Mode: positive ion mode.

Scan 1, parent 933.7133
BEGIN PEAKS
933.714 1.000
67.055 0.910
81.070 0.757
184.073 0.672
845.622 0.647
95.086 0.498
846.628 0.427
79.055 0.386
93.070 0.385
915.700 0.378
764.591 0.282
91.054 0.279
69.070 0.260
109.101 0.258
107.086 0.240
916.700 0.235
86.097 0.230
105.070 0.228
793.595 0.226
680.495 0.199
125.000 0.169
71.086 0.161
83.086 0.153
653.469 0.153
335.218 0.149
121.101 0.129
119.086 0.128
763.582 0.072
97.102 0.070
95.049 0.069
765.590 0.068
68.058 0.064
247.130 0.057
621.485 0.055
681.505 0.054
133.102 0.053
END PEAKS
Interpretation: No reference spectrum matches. Formula: undetermined. Small ions: 133.102 C10H13+, 121.101 C9H13+, 119.086 C9H11+, 109.101 C8H13+, 107.086 C8H11+, 105.070 C8H9+, 97.102 C7H13+, 95.086 C7H11+, 95.049 C6H7O+, 93.070 C7H9+, 91.054 C7H7+, 86.097 C5H12N+, 83.086 C6H11+, 81.070 C6H9+, 79.055 C6H7+, 71.086 C5H11+, 69.070 C5H9+, 67.055 C5H7+. Retention time: 261 s.

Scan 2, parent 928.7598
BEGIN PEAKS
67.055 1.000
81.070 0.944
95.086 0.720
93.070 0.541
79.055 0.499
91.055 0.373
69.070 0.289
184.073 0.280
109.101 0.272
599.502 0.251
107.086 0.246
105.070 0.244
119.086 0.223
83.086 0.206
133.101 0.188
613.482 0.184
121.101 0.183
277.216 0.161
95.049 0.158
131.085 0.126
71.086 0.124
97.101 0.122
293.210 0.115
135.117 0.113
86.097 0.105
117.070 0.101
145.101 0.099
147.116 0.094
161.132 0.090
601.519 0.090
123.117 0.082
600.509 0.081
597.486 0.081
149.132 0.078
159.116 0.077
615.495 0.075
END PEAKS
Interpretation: Ion formula probably C57H102NO8+. Retention time: 272 s.
Peak formulas, by exact mass: m/z 67.055 C5H7+; m/z 69.070 C5H9+; m/z 71.086 C5H11+; m/z 79.055 C6H7+; m/z 81.070 C6H9+; m/z 83.086 C6H11+; m/z 91.055 C7H7+; m/z 93.070 C7H9+; m/z 95.049 C6H7O+; m/z 95.086 C7H11+; m/z 97.101 C7H13+; m/z 105.070 C8H9+; m/z 107.086 C8H11+; m/z 109.101 C8H13+; m/z 117.070 C9H9+; m/z 119.086 C9H11+; m/z 121.101 C9H13+; m/z 123.117 C9H15+; m/z 131.085 C10H11+; m/z 133.101 C10H13+; m/z 135.117 C10H15+; m/z 145.101 C11H13+; m/z 147.116 C11H15+; m/z 149.132 C11H17+; m/z 159.116 C12H15+; m/z 161.132 C12H17+; m/z 184.073 C9H12O4+•; m/z 277.216 C18H29O2+; m/z 601.519 C39H69O4+; m/z 613.482 C39H65O5+

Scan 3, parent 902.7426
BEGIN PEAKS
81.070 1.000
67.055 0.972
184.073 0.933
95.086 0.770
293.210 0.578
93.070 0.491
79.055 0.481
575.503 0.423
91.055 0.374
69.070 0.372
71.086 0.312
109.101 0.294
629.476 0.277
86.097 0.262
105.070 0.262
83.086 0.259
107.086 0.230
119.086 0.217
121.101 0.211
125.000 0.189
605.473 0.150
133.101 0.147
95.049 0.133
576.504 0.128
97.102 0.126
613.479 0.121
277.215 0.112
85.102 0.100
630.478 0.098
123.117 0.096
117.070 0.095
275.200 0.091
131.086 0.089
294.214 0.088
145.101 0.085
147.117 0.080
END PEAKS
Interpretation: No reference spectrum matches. Formula: undetermined. Small ions: 147.117 C11H15+, 145.101 C11H13+, 133.101 C10H13+, 131.086 C10H11+, 123.117 C9H15+, 121.101 C9H13+, 119.086 C9H11+, 117.070 C9H9+, 109.101 C8H13+, 107.086 C8H11+, 105.070 C8H9+, 97.102 C7H13+, 95.086 C7H11+, 95.049 C6H7O+, 93.070 C7H9+, 91.055 C7H7+, 86.097 C5H12N+, 85.102 C6H13+, 83.086 C6H11+, 81.070 C6H9+, 79.055 C6H7+, 71.086 C5H11+, 69.070 C5H9+, 67.055 C5H7+. Retention time: 276 s.

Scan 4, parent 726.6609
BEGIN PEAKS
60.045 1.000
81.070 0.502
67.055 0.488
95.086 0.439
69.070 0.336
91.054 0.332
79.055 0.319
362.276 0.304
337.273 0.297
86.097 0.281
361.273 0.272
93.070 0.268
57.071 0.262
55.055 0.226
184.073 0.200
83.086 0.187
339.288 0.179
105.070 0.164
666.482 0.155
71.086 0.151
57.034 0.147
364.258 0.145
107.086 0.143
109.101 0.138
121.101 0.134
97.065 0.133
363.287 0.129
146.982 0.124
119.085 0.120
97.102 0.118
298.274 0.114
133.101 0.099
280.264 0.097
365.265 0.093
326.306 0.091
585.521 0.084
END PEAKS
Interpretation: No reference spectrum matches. Tentative formulas, best first: C44H88NO6+ (87% of fragment height). Under C44H88NO6+: fragments: 361.273 C23H37O3+, 337.273 C21H37O3+, 326.306 C20H40NO2+, 298.274 C18H36NO2+, 280.264 C18H34NO+, 133.101 C10H13+, 121.101 C9H13+, 119.085 C9H11+, 109.101 C8H13+, 107.086 C8H11+, 105.070 C8H9+, 97.102 C7H13+, 97.065 C6H9O+, 95.086 C7H11+, 93.070 C7H9+, 91.054 C7H7+, 83.086 C6H11+, 81.070 C6H9+, 79.055 C6H7+, 71.086 C5H11+, 69.070 C5H9+, 67.055 C5H7+, 57.071 C4H9+, 57.034 C3H5O+, 55.055 C4H7+. Retention time: 277 s.

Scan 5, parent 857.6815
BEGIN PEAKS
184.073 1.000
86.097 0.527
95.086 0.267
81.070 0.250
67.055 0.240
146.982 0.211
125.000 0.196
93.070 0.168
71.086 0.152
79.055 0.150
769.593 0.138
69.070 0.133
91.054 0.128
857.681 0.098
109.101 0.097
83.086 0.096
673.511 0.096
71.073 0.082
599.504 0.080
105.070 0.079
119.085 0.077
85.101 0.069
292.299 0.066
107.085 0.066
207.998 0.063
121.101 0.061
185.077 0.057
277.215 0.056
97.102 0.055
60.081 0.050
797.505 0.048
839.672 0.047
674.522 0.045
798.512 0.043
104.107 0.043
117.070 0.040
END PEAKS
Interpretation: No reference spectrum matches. Formula: undetermined. Small ions: 121.101 C9H13+, 119.085 C9H11+, 109.101 C8H13+, 107.085 C8H11+, 105.070 C8H9+, 97.102 C7H13+, 95.086 C7H11+, 93.070 C7H9+, 91.054 C7H7+, 86.097 C5H12N+, 85.101 C6H13+, 83.086 C6H11+, 81.070 C6H9+, 79.055 C6H7+, 71.086 C5H11+, 69.070 C5H9+, 67.055 C5H7+. Retention time: 283 s.

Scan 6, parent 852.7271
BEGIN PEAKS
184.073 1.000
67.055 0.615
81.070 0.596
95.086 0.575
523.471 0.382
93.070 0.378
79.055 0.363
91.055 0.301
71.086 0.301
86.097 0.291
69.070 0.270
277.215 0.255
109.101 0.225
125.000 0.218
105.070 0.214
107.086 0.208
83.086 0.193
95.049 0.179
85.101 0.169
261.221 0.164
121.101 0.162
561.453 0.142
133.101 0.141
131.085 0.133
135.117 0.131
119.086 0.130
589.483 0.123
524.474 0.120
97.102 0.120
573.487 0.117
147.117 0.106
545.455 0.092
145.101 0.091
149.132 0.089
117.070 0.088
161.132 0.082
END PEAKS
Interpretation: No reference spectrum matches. Formula: undetermined. Small ions: 161.132 C12H17+, 149.132 C11H17+, 147.117 C11H15+, 145.101 C11H13+, 135.117 C10H15+, 133.101 C10H13+, 131.085 C10H11+, 121.101 C9H13+, 119.086 C9H11+, 117.070 C9H9+, 109.101 C8H13+, 107.086 C8H11+, 105.070 C8H9+, 97.102 C7H13+, 95.086 C7H11+, 95.049 C6H7O+, 93.070 C7H9+, 91.055 C7H7+, 86.097 C5H12N+, 85.101 C6H13+, 83.086 C6H11+, 81.070 C6H9+, 79.055 C6H7+, 71.086 C5H11+, 69.070 C5H9+, 67.055 C5H7+. Retention time: 284 s.

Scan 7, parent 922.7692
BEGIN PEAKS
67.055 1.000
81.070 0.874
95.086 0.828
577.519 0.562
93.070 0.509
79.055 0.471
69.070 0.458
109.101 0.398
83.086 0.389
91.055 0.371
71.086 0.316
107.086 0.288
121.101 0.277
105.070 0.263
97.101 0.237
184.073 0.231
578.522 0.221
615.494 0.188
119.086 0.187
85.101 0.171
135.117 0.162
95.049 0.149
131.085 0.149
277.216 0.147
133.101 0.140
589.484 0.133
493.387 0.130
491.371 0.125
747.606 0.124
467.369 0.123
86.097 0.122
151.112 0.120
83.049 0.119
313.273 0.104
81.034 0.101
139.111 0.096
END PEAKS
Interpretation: Ion formula probably C55H104NO9+. This ion alone may not settle the call. Retention time: 293 s.
Peak formulas, by exact mass: m/z 67.055 C5H7+; m/z 69.070 C5H9+; m/z 71.086 C5H11+; m/z 79.055 C6H7+; m/z 81.034 C5H5O+; m/z 81.070 C6H9+; m/z 83.049 C5H7O+; m/z 83.086 C6H11+; m/z 85.101 C6H13+; m/z 86.097 C5H12N+; m/z 91.055 C7H7+; m/z 93.070 C7H9+; m/z 95.049 C6H7O+; m/z 95.086 C7H11+; m/z 97.101 C7H13+; m/z 105.070 C8H9+; m/z 107.086 C8H11+; m/z 109.101 C8H13+; m/z 119.086 C9H11+; m/z 121.101 C9H13+; m/z 131.085 C10H11+; m/z 133.101 C10H13+; m/z 135.117 C10H15+; m/z 139.111 C9H15O+; m/z 151.112 C10H15O+; m/z 184.073 C9H12O4+•; m/z 313.273 C19H37O3+; m/z 467.369 C35H47+; m/z 577.519 C37H69O4+; m/z 589.484 C37H65O5+

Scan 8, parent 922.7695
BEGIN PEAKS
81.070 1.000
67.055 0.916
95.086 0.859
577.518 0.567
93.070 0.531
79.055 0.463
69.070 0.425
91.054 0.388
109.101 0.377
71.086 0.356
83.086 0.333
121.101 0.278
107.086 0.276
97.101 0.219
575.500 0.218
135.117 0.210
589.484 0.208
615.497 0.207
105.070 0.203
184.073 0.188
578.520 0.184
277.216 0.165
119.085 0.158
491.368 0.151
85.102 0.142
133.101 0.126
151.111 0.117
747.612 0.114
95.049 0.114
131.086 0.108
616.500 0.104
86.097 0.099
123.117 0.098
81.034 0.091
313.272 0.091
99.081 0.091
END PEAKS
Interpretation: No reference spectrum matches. Formula: undetermined. Small ions: 135.117 C10H15+, 133.101 C10H13+, 131.086 C10H11+, 123.117 C9H15+, 121.101 C9H13+, 119.085 C9H11+, 109.101 C8H13+, 107.086 C8H11+, 105.070 C8H9+, 99.081 C6H11O+, 97.101 C7H13+, 95.086 C7H11+, 95.049 C6H7O+, 93.070 C7H9+, 91.054 C7H7+, 86.097 C5H12N+, 85.102 C6H13+, 83.086 C6H11+, 81.070 C6H9+, 81.034 C5H5O+, 79.055 C6H7+, 71.086 C5H11+, 69.070 C5H9+, 67.055 C5H7+. Retention time: 321 s.

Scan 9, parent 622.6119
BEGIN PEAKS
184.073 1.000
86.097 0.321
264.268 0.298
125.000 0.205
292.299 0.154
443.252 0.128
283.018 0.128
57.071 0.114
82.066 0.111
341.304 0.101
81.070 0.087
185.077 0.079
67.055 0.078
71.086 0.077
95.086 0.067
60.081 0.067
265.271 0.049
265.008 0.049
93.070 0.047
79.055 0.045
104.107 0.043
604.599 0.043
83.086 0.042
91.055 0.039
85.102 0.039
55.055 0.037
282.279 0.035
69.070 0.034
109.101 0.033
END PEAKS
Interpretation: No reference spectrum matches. Formula: undetermined. Small ions: 95.086 C7H11+, 86.097 C5H12N+, 82.066 C5H8N+, 81.070 C6H9+, 71.086 C5H11+, 67.055 C5H7+, 60.081 C3H10N+, 57.071 C4H9+. Retention time: 334 s.

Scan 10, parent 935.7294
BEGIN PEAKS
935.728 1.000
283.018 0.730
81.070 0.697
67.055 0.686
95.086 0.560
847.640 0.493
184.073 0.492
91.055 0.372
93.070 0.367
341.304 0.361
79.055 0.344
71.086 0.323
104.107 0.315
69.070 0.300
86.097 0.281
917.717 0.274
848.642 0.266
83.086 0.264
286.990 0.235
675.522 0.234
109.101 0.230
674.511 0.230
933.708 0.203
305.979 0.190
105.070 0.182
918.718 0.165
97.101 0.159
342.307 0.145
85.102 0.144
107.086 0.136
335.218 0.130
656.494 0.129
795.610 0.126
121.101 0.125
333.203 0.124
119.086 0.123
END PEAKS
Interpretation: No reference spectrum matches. Formula: undetermined. Small ions: 121.101 C9H13+, 119.086 C9H11+, 109.101 C8H13+, 107.086 C8H11+, 105.070 C8H9+, 104.107 C5H14NO+, 97.101 C7H13+, 95.086 C7H11+, 93.070 C7H9+, 91.055 C7H7+, 86.097 C5H12N+, 85.102 C6H13+, 83.086 C6H11+, 81.070 C6H9+, 79.055 C6H7+, 71.086 C5H11+, 69.070 C5H9+, 67.055 C5H7+. Retention time: 335 s.

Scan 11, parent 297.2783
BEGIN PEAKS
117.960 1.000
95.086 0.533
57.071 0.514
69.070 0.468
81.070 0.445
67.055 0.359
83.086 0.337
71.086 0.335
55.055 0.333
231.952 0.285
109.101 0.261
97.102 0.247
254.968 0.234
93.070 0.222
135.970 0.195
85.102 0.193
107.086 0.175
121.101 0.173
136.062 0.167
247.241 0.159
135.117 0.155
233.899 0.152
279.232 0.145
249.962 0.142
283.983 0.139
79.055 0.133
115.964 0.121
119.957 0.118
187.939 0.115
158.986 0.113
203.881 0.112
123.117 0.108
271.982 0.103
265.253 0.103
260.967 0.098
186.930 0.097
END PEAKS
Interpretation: Ion formula C19H37O2+; adduct and structure open. Retention time: 344 s.
Peak formulas, by exact mass: m/z 55.055 C4H7+; m/z 57.071 C4H9+; m/z 67.055 C5H7+; m/z 69.070 C5H9+; m/z 71.086 C5H11+; m/z 79.055 C6H7+; m/z 81.070 C6H9+; m/z 83.086 C6H11+; m/z 85.102 C6H13+; m/z 93.070 C7H9+; m/z 95.086 C7H11+; m/z 97.102 C7H13+; m/z 107.086 C8H11+; m/z 109.101 C8H13+; m/z 121.101 C9H13+; m/z 123.117 C9H15+; m/z 135.117 C10H15+; m/z 265.253 C18H33O+

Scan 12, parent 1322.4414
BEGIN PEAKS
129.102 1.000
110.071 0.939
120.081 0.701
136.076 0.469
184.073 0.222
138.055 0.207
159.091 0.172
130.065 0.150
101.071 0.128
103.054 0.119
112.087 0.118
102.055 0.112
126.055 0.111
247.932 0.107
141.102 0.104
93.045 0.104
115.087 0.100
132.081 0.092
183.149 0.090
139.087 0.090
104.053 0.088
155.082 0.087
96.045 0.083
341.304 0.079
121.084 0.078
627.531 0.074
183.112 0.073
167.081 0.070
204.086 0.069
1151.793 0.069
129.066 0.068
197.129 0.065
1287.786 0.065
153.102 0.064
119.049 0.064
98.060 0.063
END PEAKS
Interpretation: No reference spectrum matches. Formula: undetermined. Small ions: 155.082 C7H11N2O2+, 139.087 C7H11N2O+, 138.055 C7H8NO2+, 132.081 C9H10N+, 130.065 C9H8N+, 129.102 C6H13N2O+, 129.066 C5H9N2O2+, 120.081 C8H10N+, 115.087 C5H11N2O+, 112.087 C5H10N3+, 110.071 C5H8N3+, 103.054 C8H7+, 102.055 C4H8NO2+, 101.071 C4H9N2O+, 98.060 C5H8NO+, 96.045 C5H6NO+, 93.045 C5H5N2+. Retention time: 349 s.

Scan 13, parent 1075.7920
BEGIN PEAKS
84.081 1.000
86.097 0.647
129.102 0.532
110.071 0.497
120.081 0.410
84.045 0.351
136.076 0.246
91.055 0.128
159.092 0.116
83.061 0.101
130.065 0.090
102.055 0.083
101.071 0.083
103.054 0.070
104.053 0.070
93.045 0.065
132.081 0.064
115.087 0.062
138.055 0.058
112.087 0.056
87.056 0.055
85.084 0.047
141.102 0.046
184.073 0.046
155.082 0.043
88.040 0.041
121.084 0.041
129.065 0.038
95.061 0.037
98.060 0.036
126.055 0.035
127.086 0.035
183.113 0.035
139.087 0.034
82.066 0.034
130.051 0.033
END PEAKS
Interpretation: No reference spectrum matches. Formula: undetermined. Small ions: 159.092 C10H11N2+, 138.055 C7H8NO2+, 136.076 C8H10NO+, 132.081 C9H10N+, 130.065 C9H8N+, 120.081 C8H10N+, 115.087 C5H11N2O+, 112.087 C5H10N3+, 110.071 C5H8N3+, 103.054 C8H7+, 102.055 C4H8NO2+, 101.071 C4H9N2O+, 93.045 C5H5N2+, 91.055 C7H7+, 87.056 C3H7N2O+, 86.097 C5H12N+, 84.081 C5H10N+, 84.045 C4H6NO+, 83.061 C4H7N2+. Retention time: 351 s.

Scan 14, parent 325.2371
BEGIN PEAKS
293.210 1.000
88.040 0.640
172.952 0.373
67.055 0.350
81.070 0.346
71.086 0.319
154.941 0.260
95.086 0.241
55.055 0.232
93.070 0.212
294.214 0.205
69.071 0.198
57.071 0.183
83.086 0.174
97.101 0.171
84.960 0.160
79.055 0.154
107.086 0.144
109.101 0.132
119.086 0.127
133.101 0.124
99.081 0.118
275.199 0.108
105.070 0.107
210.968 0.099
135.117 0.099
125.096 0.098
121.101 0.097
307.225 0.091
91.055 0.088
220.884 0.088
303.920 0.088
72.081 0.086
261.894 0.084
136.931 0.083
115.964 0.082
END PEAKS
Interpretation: Ion formula C19H33O4+; adduct and structure open. Retention time: 351 s.
Peak formulas, by exact mass: m/z 55.055 C4H7+; m/z 57.071 C4H9+; m/z 67.055 C5H7+; m/z 69.071 C5H9+; m/z 71.086 C5H11+; m/z 79.055 C6H7+; m/z 81.070 C6H9+; m/z 83.086 C6H11+; m/z 91.055 C7H7+; m/z 93.070 C7H9+; m/z 95.086 C7H11+; m/z 97.101 C7H13+; m/z 99.081 C6H11O+; m/z 105.070 C8H9+; m/z 107.086 C8H11+; m/z 109.101 C8H13+; m/z 119.086 C9H11+; m/z 121.101 C9H13+; m/z 125.096 C8H13O+; m/z 133.101 C10H13+; m/z 135.117 C10H15+

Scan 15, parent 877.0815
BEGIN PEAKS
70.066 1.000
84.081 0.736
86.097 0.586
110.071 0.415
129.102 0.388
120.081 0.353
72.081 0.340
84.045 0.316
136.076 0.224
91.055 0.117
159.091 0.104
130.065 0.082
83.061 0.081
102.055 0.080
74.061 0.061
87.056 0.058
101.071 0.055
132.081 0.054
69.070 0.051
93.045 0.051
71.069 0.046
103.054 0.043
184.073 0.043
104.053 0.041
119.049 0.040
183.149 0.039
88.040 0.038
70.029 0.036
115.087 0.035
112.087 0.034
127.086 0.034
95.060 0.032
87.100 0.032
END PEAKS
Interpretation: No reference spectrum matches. Formula: undetermined. Small ions: 159.091 C10H11N2+, 136.076 C8H10NO+, 132.081 C9H10N+, 130.065 C9H8N+, 129.102 C6H13N2O+, 120.081 C8H10N+, 110.071 C5H8N3+, 102.055 C4H8NO2+, 101.071 C4H9N2O+, 93.045 C5H5N2+, 91.055 C7H7+, 87.056 C3H7N2O+, 86.097 C5H12N+, 84.081 C5H10N+, 84.045 C4H6NO+, 83.061 C4H7N2+, 74.061 C3H8NO+, 72.081 C4H10N+, 70.066 C4H8N+, 69.070 C5H9+. Retention time: 352 s.

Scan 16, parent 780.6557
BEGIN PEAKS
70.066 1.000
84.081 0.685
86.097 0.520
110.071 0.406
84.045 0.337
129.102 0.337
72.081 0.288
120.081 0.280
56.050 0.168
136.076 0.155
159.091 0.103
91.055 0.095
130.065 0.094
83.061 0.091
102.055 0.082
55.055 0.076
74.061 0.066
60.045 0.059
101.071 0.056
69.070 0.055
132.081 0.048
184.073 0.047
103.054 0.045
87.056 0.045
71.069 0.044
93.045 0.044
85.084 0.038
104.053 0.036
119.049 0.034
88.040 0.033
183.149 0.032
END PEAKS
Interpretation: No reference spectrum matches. Formula: undetermined. Small ions: 159.091 C10H11N2+, 130.065 C9H8N+, 120.081 C8H10N+, 110.071 C5H8N3+, 102.055 C4H8NO2+, 101.071 C4H9N2O+, 91.055 C7H7+, 86.097 C5H12N+, 84.081 C5H10N+, 84.045 C4H6NO+, 83.061 C4H7N2+, 74.061 C3H8NO+, 72.081 C4H10N+, 70.066 C4H8N+, 69.070 C5H9+, 60.045 C2H6NO+, 56.050 C3H6N+, 55.055 C4H7+. Retention time: 354 s.

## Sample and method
Organism: Mus musculus
MS platform: Q Exactive Plus
Time: 17 days after infection
Health: acute Chagas disease
Method: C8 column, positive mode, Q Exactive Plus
Strain: C3H/HeJ
Treatment: infected, benznidazole
Material: oesophagus
Data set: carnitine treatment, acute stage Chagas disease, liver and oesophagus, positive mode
